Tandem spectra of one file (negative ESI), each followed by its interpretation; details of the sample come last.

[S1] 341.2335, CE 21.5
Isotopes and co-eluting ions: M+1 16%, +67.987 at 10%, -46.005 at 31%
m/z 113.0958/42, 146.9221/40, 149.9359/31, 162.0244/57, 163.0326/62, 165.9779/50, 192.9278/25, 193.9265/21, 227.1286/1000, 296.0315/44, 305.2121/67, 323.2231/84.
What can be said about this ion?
Composition C19H33O5-; not identified further. Class: Fatty Acyls. A better scan would help confirm this. Elutes at 1.5 min.
Peak assignments: 323.2231 = C19H31O4- (loss of H2O); 305.2121 = C19H29O3- (loss of 2 H2O); 227.1286 = C12H19O4-

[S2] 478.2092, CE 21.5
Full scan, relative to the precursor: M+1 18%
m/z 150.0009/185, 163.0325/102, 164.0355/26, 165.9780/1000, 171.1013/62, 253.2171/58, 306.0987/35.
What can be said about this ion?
Unassigned. Elutes at 2.0 min.

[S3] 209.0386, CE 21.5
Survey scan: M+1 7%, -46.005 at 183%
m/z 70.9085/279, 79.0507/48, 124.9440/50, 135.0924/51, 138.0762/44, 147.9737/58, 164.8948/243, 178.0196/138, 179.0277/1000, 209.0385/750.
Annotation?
Precursor loses CH2O to 179.0277. Elutes at 2.0 min.

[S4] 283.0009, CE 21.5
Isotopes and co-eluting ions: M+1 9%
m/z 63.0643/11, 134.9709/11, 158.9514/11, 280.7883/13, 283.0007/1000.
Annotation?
Reads as inorganic or metal-containing ion. Elutes at 2.0 min.

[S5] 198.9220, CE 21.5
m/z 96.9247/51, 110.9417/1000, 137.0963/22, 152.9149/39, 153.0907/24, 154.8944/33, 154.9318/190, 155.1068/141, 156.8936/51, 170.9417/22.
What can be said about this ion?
Reads as inorganic or metal-containing ion. Elutes at 2.1 min.

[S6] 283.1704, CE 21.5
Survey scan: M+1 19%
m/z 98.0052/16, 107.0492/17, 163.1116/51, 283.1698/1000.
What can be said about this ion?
Best ion formula, uncertain: C19H23O2-. Elutes at 2.5 min.

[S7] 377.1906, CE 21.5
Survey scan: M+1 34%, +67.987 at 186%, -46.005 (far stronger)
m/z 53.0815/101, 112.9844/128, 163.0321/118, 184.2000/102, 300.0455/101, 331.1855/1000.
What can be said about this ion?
Precursor loses CH2O2 to 331.1855. Tentative formulas, best first: C20H29N2O3S-, score 0.29. Elutes at 2.9 min.

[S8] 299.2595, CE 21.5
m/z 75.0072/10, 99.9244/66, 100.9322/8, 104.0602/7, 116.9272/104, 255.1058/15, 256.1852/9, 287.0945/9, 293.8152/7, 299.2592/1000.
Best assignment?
Best ion formula, uncertain: C18H35O3-. The spectrum may be mixed. Elutes at 3.0 min.

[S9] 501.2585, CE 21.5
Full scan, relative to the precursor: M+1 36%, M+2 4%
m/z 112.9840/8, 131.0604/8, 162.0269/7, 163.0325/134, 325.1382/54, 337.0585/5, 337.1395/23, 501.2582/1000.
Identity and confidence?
Best ion formula, uncertain: C31H37N2O2S-. Elutes at 3.7 min.

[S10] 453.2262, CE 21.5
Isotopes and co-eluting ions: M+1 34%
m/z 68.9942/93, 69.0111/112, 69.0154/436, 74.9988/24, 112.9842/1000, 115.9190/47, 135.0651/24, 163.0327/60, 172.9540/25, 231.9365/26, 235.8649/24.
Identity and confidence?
Composition C25H32F3O4-; not identified further. This ion alone may not settle the call. Elutes at 4.2 min.

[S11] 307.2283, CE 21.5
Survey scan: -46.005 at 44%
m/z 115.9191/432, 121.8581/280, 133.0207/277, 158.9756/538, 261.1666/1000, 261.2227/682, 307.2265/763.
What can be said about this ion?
Best ion formula, uncertain: C19H31O3-. Much of the strong signal is not assigned to this ion. Elutes at 4.9 min.

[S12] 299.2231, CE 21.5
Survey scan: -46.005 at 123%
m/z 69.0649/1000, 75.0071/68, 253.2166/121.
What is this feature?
Best ion formula, uncertain: C17H31O4-. Elutes at 5.1 min.

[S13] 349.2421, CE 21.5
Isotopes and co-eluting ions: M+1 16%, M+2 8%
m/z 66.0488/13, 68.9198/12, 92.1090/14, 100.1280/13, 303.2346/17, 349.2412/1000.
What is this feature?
Best ion formula, uncertain: C18H37O4S-. Elutes at 5.6 min.

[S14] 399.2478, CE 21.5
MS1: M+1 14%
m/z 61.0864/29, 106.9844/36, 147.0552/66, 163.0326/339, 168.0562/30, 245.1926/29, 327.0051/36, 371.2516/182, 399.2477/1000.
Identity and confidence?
Precursor loses CO to 371.2516. Elutes at 6.1 min.

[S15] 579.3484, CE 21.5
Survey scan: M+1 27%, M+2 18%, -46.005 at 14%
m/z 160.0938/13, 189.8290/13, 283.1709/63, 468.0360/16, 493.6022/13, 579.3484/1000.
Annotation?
Tentative formulas, best first: C39H47O4-, score 0.12. Elutes at 7.9 min.

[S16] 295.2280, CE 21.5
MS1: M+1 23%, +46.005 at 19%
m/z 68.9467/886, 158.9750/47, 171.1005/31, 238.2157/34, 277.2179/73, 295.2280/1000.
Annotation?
Best ion formula, uncertain: C18H31O3-. Elutes at 8.2 min.

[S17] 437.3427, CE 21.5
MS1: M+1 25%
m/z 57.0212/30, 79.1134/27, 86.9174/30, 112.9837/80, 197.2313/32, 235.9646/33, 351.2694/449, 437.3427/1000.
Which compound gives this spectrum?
Best ion formula, uncertain: C30H45O2-. Elutes at 8.3 min.
Peak assignments: 437.3427 = C30H45O2- (precursor); 351.2694 = C25H35O- (loss of C5H10O)

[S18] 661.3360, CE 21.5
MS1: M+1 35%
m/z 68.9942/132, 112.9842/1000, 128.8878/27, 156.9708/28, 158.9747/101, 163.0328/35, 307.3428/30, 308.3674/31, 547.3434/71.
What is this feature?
Composition C37H48F3O7-; not identified further. This ion alone may not settle the call. Elutes at 8.3 min.

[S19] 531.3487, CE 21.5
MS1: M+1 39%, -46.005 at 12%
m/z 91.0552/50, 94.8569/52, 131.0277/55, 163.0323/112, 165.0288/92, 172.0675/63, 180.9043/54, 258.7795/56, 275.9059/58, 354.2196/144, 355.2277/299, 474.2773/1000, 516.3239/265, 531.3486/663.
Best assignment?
Tentative formulas, best first: C35H47O4-, score 0.64. If C35H47O4-: fragments: 355.2277 C23H31O3-, 91.0552 C7H7-. Elutes at 9.2 min.

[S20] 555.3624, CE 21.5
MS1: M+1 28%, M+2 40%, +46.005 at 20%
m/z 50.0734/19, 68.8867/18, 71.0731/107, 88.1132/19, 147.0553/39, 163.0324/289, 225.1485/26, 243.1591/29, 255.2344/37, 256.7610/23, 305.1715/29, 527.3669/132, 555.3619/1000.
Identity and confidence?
Precursor loses CO to 527.3669. Elutes at 9.3 min.

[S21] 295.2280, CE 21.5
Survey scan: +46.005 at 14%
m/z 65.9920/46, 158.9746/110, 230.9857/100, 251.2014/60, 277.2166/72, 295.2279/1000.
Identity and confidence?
Composition C18H31O3-; not identified further. Elutes at 11.0 min.

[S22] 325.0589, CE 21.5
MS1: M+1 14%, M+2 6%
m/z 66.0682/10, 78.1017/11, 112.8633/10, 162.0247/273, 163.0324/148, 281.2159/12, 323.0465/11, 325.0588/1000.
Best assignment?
Best ion formula, uncertain: C16H13N4S2-. A better scan would help confirm this. Elutes at 11.1 min.

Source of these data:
Sample origin: Solanum lycopersicum
Instrument: Thermo Q Exactive Plus Orbitrap
Study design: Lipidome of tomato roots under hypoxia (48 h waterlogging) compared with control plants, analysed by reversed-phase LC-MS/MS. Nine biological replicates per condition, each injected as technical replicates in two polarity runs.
This injection: strain: Moneymaker; material: roots; treatment: control (no waterlogging); method: C30 reversed phase, negative mode; extract: isopropanol/chloroform/methanol lipid extraction
Study: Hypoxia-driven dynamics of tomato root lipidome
